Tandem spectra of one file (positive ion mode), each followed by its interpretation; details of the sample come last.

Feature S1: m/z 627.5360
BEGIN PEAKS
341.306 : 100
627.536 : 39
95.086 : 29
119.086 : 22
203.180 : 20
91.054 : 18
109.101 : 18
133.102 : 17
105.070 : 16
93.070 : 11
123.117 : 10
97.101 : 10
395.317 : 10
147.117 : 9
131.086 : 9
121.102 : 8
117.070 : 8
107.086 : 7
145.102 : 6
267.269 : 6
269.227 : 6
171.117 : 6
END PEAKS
Assigned ions: 341.306 C21H41O3+, 119.086 C9H11+, 95.086 C7H11+. Ion formula probably C41H71O4+. RT = 16.9 min

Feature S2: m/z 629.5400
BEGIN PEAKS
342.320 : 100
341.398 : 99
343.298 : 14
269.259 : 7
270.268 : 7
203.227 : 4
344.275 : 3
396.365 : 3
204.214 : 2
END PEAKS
Ion formula probably C41H71O4+. The selected precursor is its M+2 isotope peak. RT = 17.0 min

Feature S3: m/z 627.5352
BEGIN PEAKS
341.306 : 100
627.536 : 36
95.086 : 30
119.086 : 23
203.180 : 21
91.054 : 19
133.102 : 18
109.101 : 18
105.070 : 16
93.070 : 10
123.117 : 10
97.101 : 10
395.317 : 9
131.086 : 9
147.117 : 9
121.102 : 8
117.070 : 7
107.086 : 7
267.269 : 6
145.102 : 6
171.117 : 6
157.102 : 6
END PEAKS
Main product ions: 341.306 C21H41O3+, 95.086 C7H11+. Ion formula probably C41H71O4+. RT = 17.1 min

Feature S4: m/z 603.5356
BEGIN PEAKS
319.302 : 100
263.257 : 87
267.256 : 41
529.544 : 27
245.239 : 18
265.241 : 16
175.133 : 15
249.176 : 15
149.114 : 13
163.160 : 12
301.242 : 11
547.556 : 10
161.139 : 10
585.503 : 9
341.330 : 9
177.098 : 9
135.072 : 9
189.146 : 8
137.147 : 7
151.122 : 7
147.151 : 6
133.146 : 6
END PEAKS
Ion formula probably C39H71O4+. RT = 17.2 min

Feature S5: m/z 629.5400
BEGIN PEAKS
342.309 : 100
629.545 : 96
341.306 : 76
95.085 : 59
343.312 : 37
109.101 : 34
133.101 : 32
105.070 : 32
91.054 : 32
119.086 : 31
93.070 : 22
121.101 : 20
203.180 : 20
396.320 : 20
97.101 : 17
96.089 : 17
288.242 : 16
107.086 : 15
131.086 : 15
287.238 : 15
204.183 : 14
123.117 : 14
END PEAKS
Small ions: 133.101 C10H13+, 109.101 C8H13+, 105.070 C8H9+, 95.085 C7H11+, 91.054 C7H7+. Commonly read as 91.054 (benzyl or tropylium), though other structures fit. No confident formula. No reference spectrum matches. RT = 17.2 min

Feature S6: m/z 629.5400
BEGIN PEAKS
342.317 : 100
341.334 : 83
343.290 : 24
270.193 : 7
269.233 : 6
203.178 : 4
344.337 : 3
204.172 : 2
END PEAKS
Ion formula probably C41H71O4+. The selected precursor is its M+2 isotope peak. RT = 17.2 min

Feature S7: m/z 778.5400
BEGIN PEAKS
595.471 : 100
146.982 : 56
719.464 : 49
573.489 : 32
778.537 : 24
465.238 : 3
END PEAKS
Precursor loses C3H9N to 719.464. Main product ions: 719.464 C39H69NaO8P+, 146.982 C2H5NaO4P+. Ion formula probably C42H78NNaO8P+. Confidence 0.51. RT = 17.4 min

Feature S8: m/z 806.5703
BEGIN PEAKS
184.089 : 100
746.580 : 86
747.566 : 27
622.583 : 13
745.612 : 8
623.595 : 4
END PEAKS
Ion formula probably C46H81NO8P+. This scan alone may not settle the call. RT = 17.5 min

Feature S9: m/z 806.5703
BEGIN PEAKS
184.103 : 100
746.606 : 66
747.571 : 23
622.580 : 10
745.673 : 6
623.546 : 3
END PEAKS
Ion formula probably C46H81NO8P+. This scan alone may not settle the call. Much of the strong signal is not assigned to this ion. RT = 17.8 min

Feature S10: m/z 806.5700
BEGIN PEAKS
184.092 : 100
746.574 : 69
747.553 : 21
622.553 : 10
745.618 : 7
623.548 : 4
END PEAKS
Ion formula probably C46H81NO8P+. This scan alone may not settle the call. Much of the strong signal is not assigned to this ion. RT = 18.0 min

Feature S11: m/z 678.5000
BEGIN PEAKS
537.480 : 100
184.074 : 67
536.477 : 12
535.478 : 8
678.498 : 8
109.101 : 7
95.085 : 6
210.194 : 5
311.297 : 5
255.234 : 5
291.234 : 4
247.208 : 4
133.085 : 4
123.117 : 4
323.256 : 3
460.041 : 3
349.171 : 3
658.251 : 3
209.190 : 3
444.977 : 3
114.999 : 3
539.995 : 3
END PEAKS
Precursor loses C2H8NO4P to 537.480. Small ions: 109.101 C8H13+, 95.085 C7H11+. No confident formula. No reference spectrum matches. RT = 18.1 min

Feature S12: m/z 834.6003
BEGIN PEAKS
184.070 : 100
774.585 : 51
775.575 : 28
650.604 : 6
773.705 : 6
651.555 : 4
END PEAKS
Ion formula probably C48H85NO8P+. RT = 19.5 min

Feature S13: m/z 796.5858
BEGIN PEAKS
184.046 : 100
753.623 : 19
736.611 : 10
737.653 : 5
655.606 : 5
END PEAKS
Ion formula probably C45H83NO8P+. RT = 19.8 min

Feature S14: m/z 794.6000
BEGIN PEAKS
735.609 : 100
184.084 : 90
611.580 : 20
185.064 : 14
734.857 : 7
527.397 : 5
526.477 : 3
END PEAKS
Ion formula probably C46H83NO7P+. The selected precursor is its M+2 isotope peak. RT = 19.8 min

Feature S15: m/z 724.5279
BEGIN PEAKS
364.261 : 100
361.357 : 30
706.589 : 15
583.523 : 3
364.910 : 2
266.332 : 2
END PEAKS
Ion formula probably C41H75NO7P+. Class: Glycerophospholipids. Confidence 0.83. RT = 20.1 min

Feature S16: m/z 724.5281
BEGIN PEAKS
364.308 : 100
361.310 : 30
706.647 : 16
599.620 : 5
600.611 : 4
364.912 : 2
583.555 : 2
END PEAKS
Ion formula probably C41H75NO7P+. This scan alone may not settle the call. RT = 20.3 min

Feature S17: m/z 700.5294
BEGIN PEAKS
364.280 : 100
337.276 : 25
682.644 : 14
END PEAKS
The ion is C39H75NO7P+. This scan alone may not settle the call. RT = 20.5 min

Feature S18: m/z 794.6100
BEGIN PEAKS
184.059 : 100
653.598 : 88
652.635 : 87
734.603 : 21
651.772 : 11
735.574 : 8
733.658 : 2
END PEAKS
Ion formula probably C46H85NO7P+. This scan alone may not settle the call. RT = 20.7 min

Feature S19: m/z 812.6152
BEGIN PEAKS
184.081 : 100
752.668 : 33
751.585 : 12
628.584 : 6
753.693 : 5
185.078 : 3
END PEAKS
Ion formula probably C46H87NO8P+. This scan alone may not settle the call. RT = 20.9 min

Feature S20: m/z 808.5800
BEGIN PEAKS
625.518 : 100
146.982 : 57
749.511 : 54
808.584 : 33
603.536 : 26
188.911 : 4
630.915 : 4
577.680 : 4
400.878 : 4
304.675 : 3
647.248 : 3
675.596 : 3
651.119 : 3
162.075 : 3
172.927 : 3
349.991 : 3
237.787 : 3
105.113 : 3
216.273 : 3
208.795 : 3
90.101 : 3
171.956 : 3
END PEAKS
Fragment formulas: 749.511 C41H75NaO8P+, 146.982 C2H5NaO4P+. Ion formula probably C44H84NNaO8P+. Class: Glycerophospholipids. Confidence 0.64. RT = 20.9 min

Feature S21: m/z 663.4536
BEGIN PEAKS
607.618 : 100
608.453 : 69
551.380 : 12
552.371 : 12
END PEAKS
The ion is C42H64O4P+. This scan alone may not settle the call. Much of the strong signal is not assigned to this ion. RT = 21.1 min

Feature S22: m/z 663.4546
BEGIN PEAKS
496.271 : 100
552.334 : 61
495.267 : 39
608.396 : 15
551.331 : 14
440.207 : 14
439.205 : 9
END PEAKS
Peaks explained: 551.331 C34H48O4P+, 495.267 C30H40O4P+, 439.205 C26H32O4P+. [M+H]+ of C42H63O4P, probably Tris(2,4-di-tert-butylphenyl)phosphate, CC(C)(C)c1ccc(OP(=O)(Oc2ccc(C(C)(C)C)cc2C(C)(C)C)Oc2ccc(C(C)(C)C)cc2C(C)(C)C)c(C(C)(C)C)c1. RT = 21.2 min

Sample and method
MS platform: LTQ Velos ETD
This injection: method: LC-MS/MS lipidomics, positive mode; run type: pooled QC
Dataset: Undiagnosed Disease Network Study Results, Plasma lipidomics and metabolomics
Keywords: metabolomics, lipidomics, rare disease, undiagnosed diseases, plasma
